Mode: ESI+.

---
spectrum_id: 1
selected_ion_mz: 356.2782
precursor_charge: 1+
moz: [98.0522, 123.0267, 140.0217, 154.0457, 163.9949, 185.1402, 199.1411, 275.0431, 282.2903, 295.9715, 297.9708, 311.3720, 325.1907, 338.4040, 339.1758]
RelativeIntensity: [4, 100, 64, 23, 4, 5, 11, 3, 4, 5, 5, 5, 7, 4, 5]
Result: Ion formula probably C20H38NO4+. This scan alone may not settle the call. Some main peaks are unassigned, so the spectrum may be mixed. RT 1.1 min.

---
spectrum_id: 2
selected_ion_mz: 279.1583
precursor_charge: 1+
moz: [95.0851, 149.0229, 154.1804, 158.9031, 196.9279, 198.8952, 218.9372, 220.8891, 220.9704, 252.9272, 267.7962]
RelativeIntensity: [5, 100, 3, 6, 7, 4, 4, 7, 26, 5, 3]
annotation: ["C7H11+", "C8H5O3+", null, null, null, null, null, null, null, null, null]
Result: Likely formula C16H22O4 ([M+H]+, ion C16H23O4+). Likely class: Benzene and substituted derivatives. RT 1.2 min.
Possible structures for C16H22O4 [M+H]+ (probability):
- 0.30 Dibutyl phthalate, CCCCOC(=O)c1ccccc1C(=O)OCCCC
- 0.11 Diisobutyl phthalate, CC(C)COC(=O)c1ccccc1C(=O)OCC(C)C
- 0.08 MEHP, CCCCC(CC)COC(=O)c1ccccc1C(=O)O
- 0.05 Octyl hydrogen phthalate, CCCCCCCCOC(=O)c1ccccc1C(=O)O
- 0.46 something else

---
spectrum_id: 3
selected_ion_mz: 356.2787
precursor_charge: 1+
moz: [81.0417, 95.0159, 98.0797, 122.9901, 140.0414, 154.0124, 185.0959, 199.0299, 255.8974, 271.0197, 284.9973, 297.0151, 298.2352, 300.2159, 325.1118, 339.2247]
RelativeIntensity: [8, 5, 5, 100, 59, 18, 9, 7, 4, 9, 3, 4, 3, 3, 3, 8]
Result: Ion formula probably C20H38NO4+. This scan alone may not settle the call. Some main peaks are unassigned, so the spectrum may be mixed. RT 1.3 min.

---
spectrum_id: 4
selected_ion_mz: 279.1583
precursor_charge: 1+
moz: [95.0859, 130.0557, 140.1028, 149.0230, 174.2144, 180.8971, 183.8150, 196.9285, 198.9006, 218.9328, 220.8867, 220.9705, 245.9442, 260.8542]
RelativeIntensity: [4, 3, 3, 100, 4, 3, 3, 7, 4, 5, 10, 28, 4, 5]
annotation: [null, null, null, "C8H5O3+", null, null, null, null, null, null, null, null, null, null]
Result: Likely formula C16H22O4 ([M+H]+, ion C16H23O4+). Likely class: Benzene and substituted derivatives. This scan alone may not settle the call. RT 1.6 min.
Possible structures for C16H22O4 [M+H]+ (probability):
- 0.23 Diisobutyl phthalate, CC(C)COC(=O)c1ccccc1C(=O)OCC(C)C
- 0.06 Octyl hydrogen phthalate, CCCCCCCCOC(=O)c1ccccc1C(=O)O
- 0.05 Dibutyl phthalate, CCCCOC(=O)c1ccccc1C(=O)OCCCC
- 0.66 something else

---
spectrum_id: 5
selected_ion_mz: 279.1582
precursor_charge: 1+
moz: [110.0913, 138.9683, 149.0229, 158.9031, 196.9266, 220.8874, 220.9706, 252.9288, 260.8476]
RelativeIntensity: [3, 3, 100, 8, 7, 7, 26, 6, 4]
annotation: [null, null, "C8H5O3+", null, null, null, null, null, null]
Result: Likely formula C16H22O4 ([M+H]+, ion C16H23O4+). Likely class: Benzene and substituted derivatives. RT 1.8 min.
Possible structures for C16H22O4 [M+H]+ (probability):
- 0.30 Dibutyl phthalate, CCCCOC(=O)c1ccccc1C(=O)OCCCC
- 0.11 Diisobutyl phthalate, CC(C)COC(=O)c1ccccc1C(=O)OCC(C)C
- 0.08 MEHP, CCCCC(CC)COC(=O)c1ccccc1C(=O)O
- 0.05 Octyl hydrogen phthalate, CCCCCCCCOC(=O)c1ccccc1C(=O)O
- 0.46 something else

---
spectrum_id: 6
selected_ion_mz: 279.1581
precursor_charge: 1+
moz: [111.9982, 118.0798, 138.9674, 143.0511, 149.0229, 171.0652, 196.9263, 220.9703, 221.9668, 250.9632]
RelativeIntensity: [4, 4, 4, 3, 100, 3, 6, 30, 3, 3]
annotation: [null, null, null, null, "C8H5O3+", null, null, null, null, null]
Result: Likely formula C16H22O4 ([M+H]+, ion C16H23O4+). Likely class: Benzene and substituted derivatives. RT 2.0 min.
Possible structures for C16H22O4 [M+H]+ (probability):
- 0.30 Dibutyl phthalate, CCCCOC(=O)c1ccccc1C(=O)OCCCC
- 0.11 Diisobutyl phthalate, CC(C)COC(=O)c1ccccc1C(=O)OCC(C)C
- 0.08 MEHP, CCCCC(CC)COC(=O)c1ccccc1C(=O)O
- 0.05 Octyl hydrogen phthalate, CCCCCCCCOC(=O)c1ccccc1C(=O)O
- 0.46 something else

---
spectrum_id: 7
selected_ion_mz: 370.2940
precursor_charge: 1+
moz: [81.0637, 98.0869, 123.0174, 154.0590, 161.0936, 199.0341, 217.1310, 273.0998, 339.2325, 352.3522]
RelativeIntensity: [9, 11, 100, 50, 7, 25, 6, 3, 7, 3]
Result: Ion formula probably C21H40NO4+. This scan alone may not settle the call. Some main peaks are unassigned, so the spectrum may be mixed. RT 2.3 min.

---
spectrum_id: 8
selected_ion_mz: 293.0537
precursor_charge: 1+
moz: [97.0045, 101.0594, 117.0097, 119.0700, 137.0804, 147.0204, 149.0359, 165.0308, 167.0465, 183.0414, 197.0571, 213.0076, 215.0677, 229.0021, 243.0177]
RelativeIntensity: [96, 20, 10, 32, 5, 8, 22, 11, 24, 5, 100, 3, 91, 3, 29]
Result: Reads as inorganic or metal-containing ion. This scan alone may not settle the call. RT 2.4 min.

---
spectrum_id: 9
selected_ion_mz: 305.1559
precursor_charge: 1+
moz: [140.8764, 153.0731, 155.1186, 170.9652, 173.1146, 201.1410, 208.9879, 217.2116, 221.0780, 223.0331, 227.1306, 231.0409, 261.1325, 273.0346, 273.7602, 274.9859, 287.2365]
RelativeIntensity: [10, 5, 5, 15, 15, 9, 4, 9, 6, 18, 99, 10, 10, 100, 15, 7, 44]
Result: Ion formula probably C12H26NaO7+. This ion alone may not settle the call. Some main peaks are unassigned, so the spectrum may be mixed. RT 2.6 min.

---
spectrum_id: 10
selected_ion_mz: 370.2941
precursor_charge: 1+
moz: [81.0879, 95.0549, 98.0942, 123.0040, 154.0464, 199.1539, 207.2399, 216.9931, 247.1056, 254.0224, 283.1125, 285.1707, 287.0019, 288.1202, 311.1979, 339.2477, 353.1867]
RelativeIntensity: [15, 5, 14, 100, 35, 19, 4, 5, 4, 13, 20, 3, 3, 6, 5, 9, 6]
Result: Ion formula probably C21H40NO4+. This scan alone may not settle the call. Some main peaks are unassigned, so the spectrum may be mixed. RT 2.6 min.

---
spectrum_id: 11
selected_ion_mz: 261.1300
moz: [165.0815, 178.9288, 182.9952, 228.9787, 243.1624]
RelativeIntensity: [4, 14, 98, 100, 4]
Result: Ion formula C10H22NaO6+; adduct and structure open. This ion alone may not settle the call. Some main peaks are unassigned, so the spectrum may be mixed. RT 2.7 min.

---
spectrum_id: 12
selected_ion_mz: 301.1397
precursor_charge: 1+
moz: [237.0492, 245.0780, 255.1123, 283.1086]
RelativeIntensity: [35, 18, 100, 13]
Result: Ion formula probably C16H22NaO4+. RT 2.7 min.

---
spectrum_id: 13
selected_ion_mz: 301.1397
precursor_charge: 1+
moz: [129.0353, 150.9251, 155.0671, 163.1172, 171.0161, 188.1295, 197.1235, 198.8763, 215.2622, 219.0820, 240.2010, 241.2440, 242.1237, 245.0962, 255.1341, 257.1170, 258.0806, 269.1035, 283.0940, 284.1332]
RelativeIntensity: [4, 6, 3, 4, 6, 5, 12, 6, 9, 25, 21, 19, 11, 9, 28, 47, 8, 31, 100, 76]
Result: Ion formula probably C16H22NaO4+. Some main peaks are unassigned, so the spectrum may be mixed. RT 2.7 min.

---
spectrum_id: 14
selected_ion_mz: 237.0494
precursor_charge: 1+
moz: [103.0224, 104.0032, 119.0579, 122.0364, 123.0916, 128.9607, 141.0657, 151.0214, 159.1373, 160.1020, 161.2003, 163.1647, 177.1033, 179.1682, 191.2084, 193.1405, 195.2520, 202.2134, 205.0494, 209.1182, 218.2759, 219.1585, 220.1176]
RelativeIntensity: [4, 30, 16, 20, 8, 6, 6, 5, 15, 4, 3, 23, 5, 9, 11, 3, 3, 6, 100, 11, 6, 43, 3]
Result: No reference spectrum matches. No confident formula. By mass alone: 141.0657 C6H9N2O2+. RT 2.7 min.

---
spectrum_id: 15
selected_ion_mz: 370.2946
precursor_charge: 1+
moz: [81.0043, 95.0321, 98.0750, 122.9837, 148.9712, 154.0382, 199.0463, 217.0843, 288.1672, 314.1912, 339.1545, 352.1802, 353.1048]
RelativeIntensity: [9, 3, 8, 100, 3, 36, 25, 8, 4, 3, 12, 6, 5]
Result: Ion formula probably C21H40NO4+. This scan alone may not settle the call. Some main peaks are unassigned, so the spectrum may be mixed. RT 2.8 min.

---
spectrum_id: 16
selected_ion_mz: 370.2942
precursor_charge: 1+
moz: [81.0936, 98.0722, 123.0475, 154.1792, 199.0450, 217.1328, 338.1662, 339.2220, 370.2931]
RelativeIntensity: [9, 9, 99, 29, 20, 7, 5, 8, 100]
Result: Ion formula probably C21H40NO4+. This scan alone may not settle the call. Some main peaks are unassigned, so the spectrum may be mixed. RT 3.0 min.

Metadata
Instrument: LTQ Velos ETD
Sample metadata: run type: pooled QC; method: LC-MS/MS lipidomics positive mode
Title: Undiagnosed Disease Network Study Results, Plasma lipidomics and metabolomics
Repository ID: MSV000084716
